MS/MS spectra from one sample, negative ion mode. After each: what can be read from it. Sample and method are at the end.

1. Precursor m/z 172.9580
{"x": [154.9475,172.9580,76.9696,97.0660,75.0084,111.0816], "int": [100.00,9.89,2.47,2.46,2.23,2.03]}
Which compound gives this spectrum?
Likely inorganic or metal-containing ion. Estimated probability 0.80. RT 2217 s.

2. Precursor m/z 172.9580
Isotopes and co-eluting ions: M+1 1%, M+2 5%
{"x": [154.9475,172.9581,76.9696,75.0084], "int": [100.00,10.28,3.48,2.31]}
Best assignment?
Likely inorganic or metal-containing ion. Estimated probability 0.80. RT 2247 s.

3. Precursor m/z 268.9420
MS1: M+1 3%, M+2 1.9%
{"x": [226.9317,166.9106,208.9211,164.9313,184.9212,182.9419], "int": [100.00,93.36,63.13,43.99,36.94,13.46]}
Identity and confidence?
Likely inorganic or metal-containing ion. Estimated probability 0.80. RT 2249 s.

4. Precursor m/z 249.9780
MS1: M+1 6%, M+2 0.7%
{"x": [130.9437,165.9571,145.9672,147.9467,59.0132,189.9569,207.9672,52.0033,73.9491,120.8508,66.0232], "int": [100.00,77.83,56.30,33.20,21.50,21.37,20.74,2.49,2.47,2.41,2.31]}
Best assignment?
Likely inorganic or metal-containing ion. Estimated probability 0.80. RT 2217 s.

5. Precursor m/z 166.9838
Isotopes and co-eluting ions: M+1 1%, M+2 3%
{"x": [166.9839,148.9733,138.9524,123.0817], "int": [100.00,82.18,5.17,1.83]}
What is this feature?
Reads as iron adduct ion (FeC3H11O2S-). This scan alone may not settle the call. Estimated probability 0.80. RT 2240 s.

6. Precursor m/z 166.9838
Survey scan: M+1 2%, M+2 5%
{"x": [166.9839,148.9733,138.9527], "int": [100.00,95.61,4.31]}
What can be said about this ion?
Reads as iron adduct ion (FeC3H11O2S-). This scan alone may not settle the call. Estimated probability 0.80. RT 2247 s.

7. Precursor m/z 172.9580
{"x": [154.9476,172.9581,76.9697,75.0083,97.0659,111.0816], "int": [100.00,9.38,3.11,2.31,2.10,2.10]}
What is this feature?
Likely inorganic or metal-containing ion. Estimated probability 0.80. RT 2239 s.

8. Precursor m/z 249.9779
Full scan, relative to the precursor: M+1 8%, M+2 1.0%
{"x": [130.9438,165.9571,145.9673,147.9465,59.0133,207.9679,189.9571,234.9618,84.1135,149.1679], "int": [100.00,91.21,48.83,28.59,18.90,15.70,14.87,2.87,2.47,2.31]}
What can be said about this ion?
Likely inorganic or metal-containing ion. Estimated probability 0.80. RT 2225 s.

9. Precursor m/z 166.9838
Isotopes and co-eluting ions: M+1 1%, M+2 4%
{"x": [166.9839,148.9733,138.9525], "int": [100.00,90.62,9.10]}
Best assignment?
Reads as iron adduct ion (FeC3H11O2S-). This scan alone may not settle the call. Estimated probability 0.80. RT 2232 s.

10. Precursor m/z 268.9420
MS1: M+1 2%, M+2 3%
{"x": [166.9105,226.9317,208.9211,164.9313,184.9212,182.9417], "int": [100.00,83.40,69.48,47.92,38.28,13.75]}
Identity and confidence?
Likely inorganic or metal-containing ion. Estimated probability 0.80. RT 2242 s.

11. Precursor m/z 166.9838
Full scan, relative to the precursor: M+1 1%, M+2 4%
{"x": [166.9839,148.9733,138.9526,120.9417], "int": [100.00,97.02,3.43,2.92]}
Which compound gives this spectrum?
Reads as iron adduct ion (FeC3H11O2S-). Estimated probability 0.82. RT 2217 s.

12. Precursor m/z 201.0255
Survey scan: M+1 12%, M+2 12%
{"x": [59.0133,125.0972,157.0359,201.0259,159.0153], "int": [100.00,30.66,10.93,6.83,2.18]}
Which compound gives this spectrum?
Losses from the precursor: CO2 to 157.0359. RT 2232 s.

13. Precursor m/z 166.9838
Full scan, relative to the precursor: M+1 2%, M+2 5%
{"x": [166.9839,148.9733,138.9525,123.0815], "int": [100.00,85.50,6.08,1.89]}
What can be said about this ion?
Reads as iron adduct ion (FeC3H11O2S-). This scan alone may not settle the call. Estimated probability 0.80. RT 2225 s.

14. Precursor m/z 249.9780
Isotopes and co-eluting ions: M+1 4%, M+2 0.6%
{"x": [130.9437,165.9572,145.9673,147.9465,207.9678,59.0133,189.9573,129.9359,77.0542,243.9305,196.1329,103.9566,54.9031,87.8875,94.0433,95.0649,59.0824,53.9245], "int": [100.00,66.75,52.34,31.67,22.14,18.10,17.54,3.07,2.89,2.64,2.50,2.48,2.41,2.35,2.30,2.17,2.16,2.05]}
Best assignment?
Likely inorganic or metal-containing ion. Estimated probability 0.80. RT 2233 s.

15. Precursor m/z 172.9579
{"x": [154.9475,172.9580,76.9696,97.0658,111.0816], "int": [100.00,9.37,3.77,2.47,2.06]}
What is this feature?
Likely inorganic or metal-containing ion. Estimated probability 0.80. RT 2232 s.

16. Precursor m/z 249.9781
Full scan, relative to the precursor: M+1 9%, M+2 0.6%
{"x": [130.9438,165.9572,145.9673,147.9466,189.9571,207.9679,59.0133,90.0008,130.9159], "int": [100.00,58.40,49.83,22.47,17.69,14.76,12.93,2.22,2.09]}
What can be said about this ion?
Likely inorganic or metal-containing ion. Estimated probability 0.80. RT 2240 s.

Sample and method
Species: Mus musculus
Mass spectrometer: Thermo Exactive Plus Orbitrap
Genotype: wild type
Method: HILIC, negative mode
Material: bone marrow-derived macrophages
Time: 9 h
Treatment: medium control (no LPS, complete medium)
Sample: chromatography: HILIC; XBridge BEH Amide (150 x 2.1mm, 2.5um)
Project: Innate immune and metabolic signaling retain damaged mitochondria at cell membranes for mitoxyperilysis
